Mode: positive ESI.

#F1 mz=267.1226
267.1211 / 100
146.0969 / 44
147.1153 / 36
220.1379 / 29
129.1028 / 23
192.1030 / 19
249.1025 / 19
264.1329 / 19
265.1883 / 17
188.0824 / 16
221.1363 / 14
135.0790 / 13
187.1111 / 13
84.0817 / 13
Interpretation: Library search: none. Formula: undetermined. Precursor loses C5H8O4 to 135.0790. Low-mass fragments fit 146.0969 C10H12N+, 129.1028 C6H13N2O+, 84.0817 C5H10N+. It comes off at 2.7 min.

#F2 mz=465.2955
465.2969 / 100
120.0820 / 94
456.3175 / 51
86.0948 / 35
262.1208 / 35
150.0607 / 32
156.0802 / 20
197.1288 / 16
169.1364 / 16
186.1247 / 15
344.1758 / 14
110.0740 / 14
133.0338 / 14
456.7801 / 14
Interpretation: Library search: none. Formula: undetermined. Low-mass fragments fit 120.0820 C8H10N+. It comes off at 3.6 min.

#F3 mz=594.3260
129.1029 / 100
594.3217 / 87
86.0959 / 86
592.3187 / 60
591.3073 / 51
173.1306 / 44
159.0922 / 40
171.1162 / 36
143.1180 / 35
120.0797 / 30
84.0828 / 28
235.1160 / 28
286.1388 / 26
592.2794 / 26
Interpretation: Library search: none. Formula: undetermined. Low-mass fragments fit 159.0922 C10H11N2+, 129.1029 C6H13N2O+, 86.0959 C5H12N+. It comes off at 3.2 min.

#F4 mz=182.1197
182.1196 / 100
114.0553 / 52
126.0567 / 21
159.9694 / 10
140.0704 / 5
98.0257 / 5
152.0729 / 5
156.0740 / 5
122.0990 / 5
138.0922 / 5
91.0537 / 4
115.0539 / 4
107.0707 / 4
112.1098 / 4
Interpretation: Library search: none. Formula: undetermined. Precursor loses C4H8 to 126.0567. Low-mass fragments fit 138.0922 C8H12NO+, 114.0553 C5H8NO2+. It comes off at 3.3 min.

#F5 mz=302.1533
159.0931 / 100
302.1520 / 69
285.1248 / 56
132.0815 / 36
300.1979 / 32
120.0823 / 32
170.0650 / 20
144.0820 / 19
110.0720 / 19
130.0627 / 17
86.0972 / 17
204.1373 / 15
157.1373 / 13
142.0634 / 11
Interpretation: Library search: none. Tentative formulas, best first: C14H25NO4P+ (score 0.48, explains 52%). Low-mass fragments fit 144.0820 C10H10N+, 132.0815 C9H10N+, 86.0972 C5H12N+. It comes off at 2.5 min.

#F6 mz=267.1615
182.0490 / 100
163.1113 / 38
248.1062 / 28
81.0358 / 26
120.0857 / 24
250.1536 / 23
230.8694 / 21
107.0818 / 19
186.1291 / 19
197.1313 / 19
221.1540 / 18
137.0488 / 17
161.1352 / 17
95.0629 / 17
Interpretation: Best ion formula, uncertain: C15H23O4+. This scan alone may not settle the call. It comes off at 2.9 min.

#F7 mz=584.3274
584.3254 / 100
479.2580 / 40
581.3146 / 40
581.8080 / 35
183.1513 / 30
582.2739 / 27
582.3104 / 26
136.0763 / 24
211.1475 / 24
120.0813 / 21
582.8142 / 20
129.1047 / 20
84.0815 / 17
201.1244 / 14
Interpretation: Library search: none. Formula: undetermined. Low-mass fragments fit 136.0763 C8H10NO+, 120.0813 C8H10N+, 84.0815 C5H10N+. It comes off at 3.1 min.

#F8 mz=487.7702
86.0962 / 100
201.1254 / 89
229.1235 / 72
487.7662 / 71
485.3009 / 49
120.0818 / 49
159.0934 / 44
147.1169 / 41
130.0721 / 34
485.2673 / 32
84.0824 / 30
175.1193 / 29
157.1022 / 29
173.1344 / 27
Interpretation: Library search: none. Formula: undetermined. Low-mass fragments fit 157.1022 C12H13+, 147.1169 C11H15+, 120.0818 C8H10N+, 86.0962 C5H12N+. It comes off at 3.5 min.

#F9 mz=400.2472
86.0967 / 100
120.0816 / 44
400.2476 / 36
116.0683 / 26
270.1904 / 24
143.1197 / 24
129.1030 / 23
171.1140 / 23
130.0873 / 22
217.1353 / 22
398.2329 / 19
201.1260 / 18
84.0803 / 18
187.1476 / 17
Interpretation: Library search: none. Formula: undetermined. Low-mass fragments fit 130.0873 C6H12NO2+, 129.1030 C6H13N2O+, 120.0816 C8H10N+, 86.0967 C5H12N+, 84.0803 C5H10N+. It comes off at 3.1 min.

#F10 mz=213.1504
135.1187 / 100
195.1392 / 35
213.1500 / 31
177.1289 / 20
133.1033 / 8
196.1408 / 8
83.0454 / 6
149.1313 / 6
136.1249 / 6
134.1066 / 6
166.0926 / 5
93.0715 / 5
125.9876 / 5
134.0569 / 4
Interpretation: Best ion formula, uncertain: C12H21O3+. This scan alone may not settle the call. Some main peaks are unassigned, so the spectrum may be mixed. It comes off at 2.7 min.

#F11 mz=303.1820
203.1450 / 100
221.1546 / 78 C14H21O2+ loss of CH6O4
115.0748 / 46 C6H11O2+ loss of C9H16O4
159.1172 / 39 C12H15+ loss of C3H12O6
119.0872 / 19
249.1497 / 16 C15H21O3+ loss of 3 H2O
204.1459 / 13
267.1600 / 13 C15H23O4+ loss of 2 H2O
222.1603 / 12
116.0806 / 8
163.1127 / 7 C11H15O+ loss of C4H12O5
161.1334 / 7 C12H17+ loss of C3H10O6
231.1444 / 6
164.0725 / 6
Interpretation: Ion formula C15H27O6+; adduct and structure open. This ion alone may not settle the call. It comes off at 3.0 min.

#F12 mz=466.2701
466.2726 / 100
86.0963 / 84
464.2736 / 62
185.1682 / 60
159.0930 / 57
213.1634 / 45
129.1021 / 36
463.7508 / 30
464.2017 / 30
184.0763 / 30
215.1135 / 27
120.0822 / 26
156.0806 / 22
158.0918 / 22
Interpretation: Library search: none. Formula: undetermined. Low-mass fragments fit 156.0806 C11H10N+, 86.0963 C5H12N+. It comes off at 3.3 min.

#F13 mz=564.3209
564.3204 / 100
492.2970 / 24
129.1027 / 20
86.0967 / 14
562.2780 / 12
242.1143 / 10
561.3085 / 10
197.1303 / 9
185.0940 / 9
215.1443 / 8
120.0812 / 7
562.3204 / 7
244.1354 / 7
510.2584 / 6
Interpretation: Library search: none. Formula: undetermined. Low-mass fragments fit 120.0812 C8H10N+, 86.0967 C5H12N+. It comes off at 2.9 min.

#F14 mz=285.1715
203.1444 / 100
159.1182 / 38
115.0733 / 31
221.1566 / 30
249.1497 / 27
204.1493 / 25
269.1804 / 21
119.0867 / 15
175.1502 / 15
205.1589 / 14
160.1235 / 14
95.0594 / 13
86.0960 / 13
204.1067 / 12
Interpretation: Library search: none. Formula: undetermined. Precursor loses 2 H2O to 249.1497, CH2O2 + H2O to 221.1566. Low-mass fragments fit 119.0867 C9H11+, 86.0960 C5H12N+. It comes off at 2.9 min.

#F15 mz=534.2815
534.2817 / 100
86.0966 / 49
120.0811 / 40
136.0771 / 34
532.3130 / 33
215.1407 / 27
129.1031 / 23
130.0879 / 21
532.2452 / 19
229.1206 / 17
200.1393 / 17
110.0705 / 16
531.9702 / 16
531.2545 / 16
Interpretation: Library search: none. Formula: undetermined. Low-mass fragments fit 129.1031 C6H13N2O+, 120.0811 C8H10N+, 86.0966 C5H12N+. It comes off at 3.2 min.

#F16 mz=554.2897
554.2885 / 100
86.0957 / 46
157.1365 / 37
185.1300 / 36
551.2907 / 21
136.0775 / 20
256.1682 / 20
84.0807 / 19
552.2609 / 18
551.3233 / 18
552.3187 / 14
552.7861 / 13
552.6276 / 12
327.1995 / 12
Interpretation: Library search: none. Formula: undetermined. Low-mass fragments fit 84.0807 C5H10N+. It comes off at 2.4 min.

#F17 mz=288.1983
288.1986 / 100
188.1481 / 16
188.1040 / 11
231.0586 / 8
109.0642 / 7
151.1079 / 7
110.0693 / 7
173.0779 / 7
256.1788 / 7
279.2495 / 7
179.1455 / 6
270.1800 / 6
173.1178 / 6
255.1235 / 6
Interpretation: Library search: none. Formula: undetermined. It comes off at 4.0 min.

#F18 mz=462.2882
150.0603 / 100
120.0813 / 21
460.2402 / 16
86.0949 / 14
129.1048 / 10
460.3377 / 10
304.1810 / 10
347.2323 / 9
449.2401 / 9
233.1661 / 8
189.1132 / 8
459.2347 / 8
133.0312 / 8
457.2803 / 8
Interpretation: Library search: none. Formula: undetermined. Low-mass fragments fit 120.0813 C8H10N+. It comes off at 3.7 min.

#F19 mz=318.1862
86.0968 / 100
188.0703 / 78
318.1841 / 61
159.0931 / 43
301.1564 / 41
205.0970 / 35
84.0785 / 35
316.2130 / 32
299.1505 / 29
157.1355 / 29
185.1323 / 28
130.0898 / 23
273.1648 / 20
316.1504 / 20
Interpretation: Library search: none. Formula: undetermined. Precursor loses CH3NO to 273.1648. Low-mass fragments fit 86.0968 C5H12N+. It comes off at 2.8 min.

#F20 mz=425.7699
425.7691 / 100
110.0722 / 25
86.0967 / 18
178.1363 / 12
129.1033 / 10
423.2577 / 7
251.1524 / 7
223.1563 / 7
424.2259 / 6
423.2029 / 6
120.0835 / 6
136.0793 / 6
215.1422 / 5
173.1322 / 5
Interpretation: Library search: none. Formula: undetermined. Low-mass fragments fit 129.1033 C6H13N2O+, 86.0967 C5H12N+. It comes off at 2.6 min.

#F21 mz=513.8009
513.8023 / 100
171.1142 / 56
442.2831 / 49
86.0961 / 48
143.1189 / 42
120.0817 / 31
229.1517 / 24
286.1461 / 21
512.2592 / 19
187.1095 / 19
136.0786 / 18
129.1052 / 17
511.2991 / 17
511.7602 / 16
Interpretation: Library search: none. Formula: undetermined. Low-mass fragments fit 143.1189 C7H15N2O+, 120.0817 C8H10N+, 86.0961 C5H12N+. It comes off at 3.0 min.

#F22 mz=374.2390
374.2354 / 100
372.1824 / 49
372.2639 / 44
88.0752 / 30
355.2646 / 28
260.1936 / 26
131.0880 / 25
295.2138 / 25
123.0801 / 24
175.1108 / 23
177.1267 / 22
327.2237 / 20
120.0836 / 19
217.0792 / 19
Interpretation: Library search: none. Formula: undetermined. Low-mass fragments fit 88.0752 C4H10NO+. It comes off at 4.2 min.

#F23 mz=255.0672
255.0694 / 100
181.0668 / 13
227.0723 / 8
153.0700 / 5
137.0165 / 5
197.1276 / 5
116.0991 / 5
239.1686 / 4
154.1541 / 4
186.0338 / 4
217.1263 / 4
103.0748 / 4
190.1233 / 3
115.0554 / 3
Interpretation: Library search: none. Formula: undetermined. Precursor loses CO to 227.0723, C2H2O3 to 181.0668. Low-mass fragments fit 115.0554 C9H7+. It comes off at 3.8 min.

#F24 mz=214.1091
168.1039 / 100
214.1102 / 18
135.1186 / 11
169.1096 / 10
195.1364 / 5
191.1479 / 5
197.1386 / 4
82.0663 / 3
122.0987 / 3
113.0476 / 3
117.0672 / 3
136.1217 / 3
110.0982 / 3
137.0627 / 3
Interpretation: Ion formula C10H16NO4+; adduct and structure open. This scan alone may not settle the call. It comes off at 2.7 min.

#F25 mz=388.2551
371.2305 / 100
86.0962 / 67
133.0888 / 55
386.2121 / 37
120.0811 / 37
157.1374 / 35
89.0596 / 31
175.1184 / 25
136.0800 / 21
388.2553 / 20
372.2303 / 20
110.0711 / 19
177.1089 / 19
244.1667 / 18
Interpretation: Best ion formula, uncertain: C16H38NO9+. This scan alone may not settle the call. It comes off at 2.4 min.

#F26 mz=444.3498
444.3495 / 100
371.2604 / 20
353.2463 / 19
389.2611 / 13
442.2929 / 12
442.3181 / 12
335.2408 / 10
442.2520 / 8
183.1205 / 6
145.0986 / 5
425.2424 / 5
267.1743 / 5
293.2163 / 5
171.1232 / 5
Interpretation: Best ion formula, uncertain: C28H46NO3+. It comes off at 4.3 min.

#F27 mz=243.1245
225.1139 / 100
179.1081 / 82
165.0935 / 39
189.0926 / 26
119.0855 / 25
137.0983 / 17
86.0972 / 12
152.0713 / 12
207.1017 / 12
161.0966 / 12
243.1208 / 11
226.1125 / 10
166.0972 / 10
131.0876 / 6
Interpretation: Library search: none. Formula: undetermined. Precursor loses H2O to 225.1139, 3 H2O to 189.0926, CH2O2 + H2O to 179.1081. Low-mass fragments fit 119.0855 C9H11+. It comes off at 2.7 min.

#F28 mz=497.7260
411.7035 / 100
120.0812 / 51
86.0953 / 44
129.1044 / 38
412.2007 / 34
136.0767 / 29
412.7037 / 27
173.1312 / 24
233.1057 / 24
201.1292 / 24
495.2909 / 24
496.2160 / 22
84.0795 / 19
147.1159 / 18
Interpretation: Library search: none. Formula: undetermined. Low-mass fragments fit 136.0767 C8H10NO+, 120.0812 C8H10N+. It comes off at 3.1 min.

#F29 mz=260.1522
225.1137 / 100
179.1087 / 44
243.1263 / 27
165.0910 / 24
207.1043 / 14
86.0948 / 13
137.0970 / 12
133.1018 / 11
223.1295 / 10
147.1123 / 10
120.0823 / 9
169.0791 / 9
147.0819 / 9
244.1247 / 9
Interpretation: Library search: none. Formula: undetermined. Precursor loses NH3 to 243.1263. Low-mass fragments fit 137.0970 C9H13O+. It comes off at 2.7 min.

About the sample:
Sample origin: Mus musculus
Acquired on: maXis
Preparation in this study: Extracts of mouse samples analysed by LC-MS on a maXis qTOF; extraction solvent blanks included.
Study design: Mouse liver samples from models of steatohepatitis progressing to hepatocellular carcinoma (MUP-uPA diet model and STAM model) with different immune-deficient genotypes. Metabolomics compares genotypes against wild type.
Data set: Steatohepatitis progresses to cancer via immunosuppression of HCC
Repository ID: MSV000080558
